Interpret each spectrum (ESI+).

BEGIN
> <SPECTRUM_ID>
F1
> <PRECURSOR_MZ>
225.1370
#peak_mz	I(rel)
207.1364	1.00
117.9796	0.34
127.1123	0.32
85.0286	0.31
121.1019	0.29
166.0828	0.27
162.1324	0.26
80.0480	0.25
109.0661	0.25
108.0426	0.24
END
No confident match or formula. Observed at 3.0 min.

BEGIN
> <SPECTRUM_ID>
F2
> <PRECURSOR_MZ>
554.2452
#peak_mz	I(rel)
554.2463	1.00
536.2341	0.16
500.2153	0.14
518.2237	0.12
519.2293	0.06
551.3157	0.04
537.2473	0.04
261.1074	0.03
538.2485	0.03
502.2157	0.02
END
Neutral losses: H2O to 536.2341, 2 H2O to 518.2237. Observed at 3.8 min.

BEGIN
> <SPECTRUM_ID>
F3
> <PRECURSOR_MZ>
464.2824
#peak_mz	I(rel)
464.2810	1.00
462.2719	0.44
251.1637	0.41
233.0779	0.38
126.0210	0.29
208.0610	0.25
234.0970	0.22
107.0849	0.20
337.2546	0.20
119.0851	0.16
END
Fragments with one fitting formula: 119.0851 C9H11+, 107.0849 C8H11+. Observed at 3.8 min.

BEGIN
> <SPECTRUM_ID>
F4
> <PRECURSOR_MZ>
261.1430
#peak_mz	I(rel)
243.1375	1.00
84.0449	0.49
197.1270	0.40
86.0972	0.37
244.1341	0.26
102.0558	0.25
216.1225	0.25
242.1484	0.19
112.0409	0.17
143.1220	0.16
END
Neutral losses: CH3NO to 216.1225, CH2O2 + H2O to 197.1270. Observed at 0.6 min.

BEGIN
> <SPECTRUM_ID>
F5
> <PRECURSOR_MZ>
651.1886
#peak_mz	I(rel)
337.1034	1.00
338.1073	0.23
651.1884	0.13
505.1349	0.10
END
Best ion formula, uncertain: C28H36NaO16+. This ion alone may not settle the call. Observed at 2.6 min.

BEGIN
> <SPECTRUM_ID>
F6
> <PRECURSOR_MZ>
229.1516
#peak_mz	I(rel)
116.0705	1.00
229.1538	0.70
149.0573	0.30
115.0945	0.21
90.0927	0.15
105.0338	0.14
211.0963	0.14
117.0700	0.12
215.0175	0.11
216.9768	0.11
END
Not annotated. Observed at 1.0 min.

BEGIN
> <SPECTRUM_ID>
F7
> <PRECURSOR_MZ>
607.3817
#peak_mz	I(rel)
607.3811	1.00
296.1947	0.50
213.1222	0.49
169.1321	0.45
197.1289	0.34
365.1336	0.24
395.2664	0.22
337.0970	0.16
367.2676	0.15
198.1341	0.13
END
Fragments: 365.1336 C17H21N2O7+, 197.1289 C10H17N2O2+. C30H51N6O7+; most likely C30H50N6O7 as [M+H]+. No structure assigned. Observed at 2.5 min.
Structure candidates for C30H50N6O7 [M+H]+, most likely first: CC(C)C(NC(=O)C1CCCN1)C(=O)NC(C(=O)NC(C(=O)N1CCCC1C(=O)N1CCCC1C(=O)O)C(C)C)C(C)C 39%; not listed 61%

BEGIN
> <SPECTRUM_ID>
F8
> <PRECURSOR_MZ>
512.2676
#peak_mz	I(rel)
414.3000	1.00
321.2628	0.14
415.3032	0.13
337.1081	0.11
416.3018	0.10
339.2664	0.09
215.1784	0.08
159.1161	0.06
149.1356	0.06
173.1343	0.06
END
Fragments: 414.3000 C26H40NO3+, 321.2628 C17H37O5+, 215.1784 C16H23+, 159.1161 C12H15+. C26H42NO7S+; most likely C26H41NO7S as [M+H]+. No structure assigned. Observed at 3.7 min.

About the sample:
Organism: Homo sapiens
Acquired on: maXis
Study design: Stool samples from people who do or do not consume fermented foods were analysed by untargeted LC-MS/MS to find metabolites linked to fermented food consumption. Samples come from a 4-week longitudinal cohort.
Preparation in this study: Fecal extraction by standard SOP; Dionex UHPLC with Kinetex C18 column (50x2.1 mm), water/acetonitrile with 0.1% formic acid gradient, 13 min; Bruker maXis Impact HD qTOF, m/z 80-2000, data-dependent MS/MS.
Material: feces
Title: Danone fermentation study
Accession: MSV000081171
